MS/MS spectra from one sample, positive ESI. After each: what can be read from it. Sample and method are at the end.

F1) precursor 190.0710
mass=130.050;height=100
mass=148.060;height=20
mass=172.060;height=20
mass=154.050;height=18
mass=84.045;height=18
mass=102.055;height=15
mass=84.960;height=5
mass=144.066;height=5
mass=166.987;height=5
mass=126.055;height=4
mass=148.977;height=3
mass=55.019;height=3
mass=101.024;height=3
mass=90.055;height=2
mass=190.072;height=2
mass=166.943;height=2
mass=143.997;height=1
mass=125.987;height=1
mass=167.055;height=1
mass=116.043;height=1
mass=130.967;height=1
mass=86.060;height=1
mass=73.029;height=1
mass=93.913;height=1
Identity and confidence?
Losses from the precursor: H2O to 172.060, 2 H2O to 154.050, C2H2O to 148.060, C2H4O2 to 130.050. Likely N-acetyl-dl-glutamic acid, CC(=O)NC(CCC(=O)O)C(=O)O (C7H11NO5, [M+H]+). Class: Carboxylic acids and derivatives. Estimated probability 0.89. Observed at 4.2 min.
Chance of each structure for C7H11NO5 [M+H]+: 0.89 N-acetyl-dl-glutamic acid, CC(=O)NC(CCC(=O)O)C(=O)O; 0.11 not listed

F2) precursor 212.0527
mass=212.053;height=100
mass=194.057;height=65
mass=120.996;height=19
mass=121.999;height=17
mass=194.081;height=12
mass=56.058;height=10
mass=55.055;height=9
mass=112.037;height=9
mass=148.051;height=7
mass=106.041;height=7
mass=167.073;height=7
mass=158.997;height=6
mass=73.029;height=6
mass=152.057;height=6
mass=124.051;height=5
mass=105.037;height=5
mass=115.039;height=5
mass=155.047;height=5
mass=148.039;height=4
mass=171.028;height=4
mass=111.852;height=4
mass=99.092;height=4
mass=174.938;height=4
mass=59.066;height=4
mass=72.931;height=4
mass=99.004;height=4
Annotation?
The ion is C7H11NNaO5+. Another ion of the same compound would help confirm this. Observed at 4.2 min.

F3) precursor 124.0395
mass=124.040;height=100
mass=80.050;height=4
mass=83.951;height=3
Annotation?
Losses from the precursor: CO2 to 80.050. C6H6NO2+; most likely C6H5NO2 as [M+H]+. No structure assigned. This scan alone may not settle the call. Estimated probability 0.71. Observed at 4.2 min.
Chance of each structure for C6H5NO2 [M+H]+: 0.29 nicotinic acid, O=C(O)c1cccnc1; 0.14 Isonicotinic acid, O=C(O)c1ccncc1; 0.57 not listed

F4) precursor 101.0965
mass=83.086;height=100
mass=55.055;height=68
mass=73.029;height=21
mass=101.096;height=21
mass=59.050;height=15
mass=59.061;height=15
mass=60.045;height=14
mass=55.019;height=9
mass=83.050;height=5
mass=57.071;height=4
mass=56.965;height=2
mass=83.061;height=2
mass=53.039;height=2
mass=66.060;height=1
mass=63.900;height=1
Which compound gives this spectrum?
Losses from the precursor: H2O to 83.086, C3H6 to 59.050, C2H6O to 55.055. C6H13O+; most likely C6H12O as [M+H]+. No structure assigned. Estimated probability 0.88. Observed at 4.2 min.
Chance of each structure for C6H12O [M+H]+: 0.12 Ethyl isopropyl ketone, CCC(=O)C(C)C; 0.03 Methyl isobutyl ketone, CC(=O)CC(C)C; 0.85 not listed

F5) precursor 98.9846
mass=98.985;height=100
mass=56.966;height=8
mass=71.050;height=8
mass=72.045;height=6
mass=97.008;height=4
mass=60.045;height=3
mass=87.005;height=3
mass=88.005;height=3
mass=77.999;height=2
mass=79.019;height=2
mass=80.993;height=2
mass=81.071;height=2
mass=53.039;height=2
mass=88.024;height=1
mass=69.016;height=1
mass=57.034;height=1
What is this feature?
Best ion formula, uncertain: H4O4P+. Possibly formed in the source. Observed at 4.2 min.

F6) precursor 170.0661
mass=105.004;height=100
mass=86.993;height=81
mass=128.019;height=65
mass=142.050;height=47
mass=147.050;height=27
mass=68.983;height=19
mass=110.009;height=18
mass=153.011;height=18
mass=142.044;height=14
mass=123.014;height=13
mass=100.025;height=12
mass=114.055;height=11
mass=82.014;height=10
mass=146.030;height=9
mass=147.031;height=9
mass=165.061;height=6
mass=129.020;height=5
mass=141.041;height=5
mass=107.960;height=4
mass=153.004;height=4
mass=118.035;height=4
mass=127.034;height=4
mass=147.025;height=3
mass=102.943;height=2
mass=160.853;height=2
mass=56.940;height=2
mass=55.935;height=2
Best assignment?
Likely magnesium adduct ion: MgC6H12NO3+. Estimated probability 0.86. Observed at 4.3 min.

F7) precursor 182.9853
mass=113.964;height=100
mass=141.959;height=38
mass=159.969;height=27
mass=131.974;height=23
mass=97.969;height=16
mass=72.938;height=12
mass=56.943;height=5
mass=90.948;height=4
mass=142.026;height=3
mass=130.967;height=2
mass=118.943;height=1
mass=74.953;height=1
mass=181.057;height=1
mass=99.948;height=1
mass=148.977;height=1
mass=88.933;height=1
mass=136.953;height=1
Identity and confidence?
Likely inorganic or metal-containing ion. Estimated probability 0.80. Observed at 4.2 min.

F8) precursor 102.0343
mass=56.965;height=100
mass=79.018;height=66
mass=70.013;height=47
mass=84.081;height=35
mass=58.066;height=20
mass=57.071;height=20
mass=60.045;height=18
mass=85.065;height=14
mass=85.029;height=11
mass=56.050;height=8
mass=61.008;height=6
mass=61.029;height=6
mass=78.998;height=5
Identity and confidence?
Unassigned. Observed at 4.2 min.

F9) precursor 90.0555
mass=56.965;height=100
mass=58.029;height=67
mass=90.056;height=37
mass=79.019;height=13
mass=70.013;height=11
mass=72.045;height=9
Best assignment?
Losses from the precursor: CH4O to 58.029. Small ions: 72.045 C3H6NO+, 58.029 C2H4NO+. Observed at 4.1 min.

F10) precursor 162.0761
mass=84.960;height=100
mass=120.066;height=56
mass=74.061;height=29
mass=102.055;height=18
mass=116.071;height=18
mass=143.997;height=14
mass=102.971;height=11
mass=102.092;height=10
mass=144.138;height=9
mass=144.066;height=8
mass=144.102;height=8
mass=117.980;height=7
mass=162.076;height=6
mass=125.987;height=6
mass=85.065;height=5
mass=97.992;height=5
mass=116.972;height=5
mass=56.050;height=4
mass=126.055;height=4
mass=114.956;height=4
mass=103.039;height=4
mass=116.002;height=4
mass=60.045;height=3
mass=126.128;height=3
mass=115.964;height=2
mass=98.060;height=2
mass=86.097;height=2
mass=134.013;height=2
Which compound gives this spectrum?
Losses from the precursor: C2H2O to 120.066, CH2O2 to 116.071, C2H4O2 to 102.055. C6H12NO4+; most likely C6H11NO4 as [M+H]+. No structure assigned. Class: Carboxylic acids and derivatives. Estimated probability 0.95. Observed at 4.2 min.
Chance of each structure for C6H11NO4 [M+H]+: 0.14 N-acetyl-threonine, CC(=O)NC(C(=O)O)C(C)O; 0.05 O-acetyl-threonine, CC(=O)OC(C)C(N)C(=O)O; 0.81 not listed

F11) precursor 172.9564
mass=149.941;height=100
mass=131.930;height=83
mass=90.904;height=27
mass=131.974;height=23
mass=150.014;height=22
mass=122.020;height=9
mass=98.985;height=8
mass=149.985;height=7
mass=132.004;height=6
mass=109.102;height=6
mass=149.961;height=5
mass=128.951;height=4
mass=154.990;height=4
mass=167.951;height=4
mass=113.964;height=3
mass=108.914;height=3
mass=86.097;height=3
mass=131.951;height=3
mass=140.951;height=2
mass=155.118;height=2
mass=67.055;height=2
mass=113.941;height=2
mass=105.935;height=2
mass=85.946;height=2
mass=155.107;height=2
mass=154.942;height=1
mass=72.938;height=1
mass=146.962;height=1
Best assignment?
Likely inorganic or metal-containing ion. Estimated probability 0.80. Observed at 4.2 min.

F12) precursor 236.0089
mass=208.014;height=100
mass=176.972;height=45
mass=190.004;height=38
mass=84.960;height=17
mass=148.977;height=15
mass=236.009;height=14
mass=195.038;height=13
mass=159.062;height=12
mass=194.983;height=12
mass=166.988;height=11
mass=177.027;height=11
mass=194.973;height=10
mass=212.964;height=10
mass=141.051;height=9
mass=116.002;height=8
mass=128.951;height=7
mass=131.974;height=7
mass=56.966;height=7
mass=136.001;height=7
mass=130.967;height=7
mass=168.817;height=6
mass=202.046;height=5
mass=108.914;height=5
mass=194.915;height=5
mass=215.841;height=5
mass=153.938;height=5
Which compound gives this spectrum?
Likely inorganic or metal-containing ion. Estimated probability 0.80. Observed at 4.2 min.

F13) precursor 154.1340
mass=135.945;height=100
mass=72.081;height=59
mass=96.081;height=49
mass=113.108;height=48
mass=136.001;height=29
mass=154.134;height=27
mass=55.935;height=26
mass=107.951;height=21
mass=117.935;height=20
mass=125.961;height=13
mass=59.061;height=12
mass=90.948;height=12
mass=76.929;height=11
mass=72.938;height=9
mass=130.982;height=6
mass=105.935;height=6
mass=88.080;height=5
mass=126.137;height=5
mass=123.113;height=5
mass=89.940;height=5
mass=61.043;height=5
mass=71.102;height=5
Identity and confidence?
The ion is C8H16N3+. Another ion of the same compound would help confirm this. Observed at 4.2 min.

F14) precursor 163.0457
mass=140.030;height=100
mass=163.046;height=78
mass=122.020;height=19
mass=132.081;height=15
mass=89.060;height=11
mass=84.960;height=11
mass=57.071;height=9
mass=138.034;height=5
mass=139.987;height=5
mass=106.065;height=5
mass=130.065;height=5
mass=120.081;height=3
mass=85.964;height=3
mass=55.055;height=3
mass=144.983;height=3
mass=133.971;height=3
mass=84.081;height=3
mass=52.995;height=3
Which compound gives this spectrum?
Unknown. Observed at 4.2 min.

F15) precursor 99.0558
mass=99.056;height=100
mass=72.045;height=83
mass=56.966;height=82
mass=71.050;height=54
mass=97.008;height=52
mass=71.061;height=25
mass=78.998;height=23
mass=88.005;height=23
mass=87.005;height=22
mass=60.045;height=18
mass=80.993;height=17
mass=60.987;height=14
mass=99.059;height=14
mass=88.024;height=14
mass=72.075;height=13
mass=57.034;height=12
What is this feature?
Losses from the precursor: HCN to 72.045, CO to 71.061. Small ions: 72.045 C3H6NO+, 71.061 C3H7N2+, 71.050 C4H7O+. Observed at 4.1 min.

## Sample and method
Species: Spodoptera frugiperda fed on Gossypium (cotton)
MS platform: Q Exactive
Preparation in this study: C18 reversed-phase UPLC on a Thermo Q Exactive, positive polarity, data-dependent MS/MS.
This injection: method: C18 reversed phase UPLC, positive mode, Q Exactive; material: larval faeces
Dataset: Massive Cotton pos gutcontent faeces
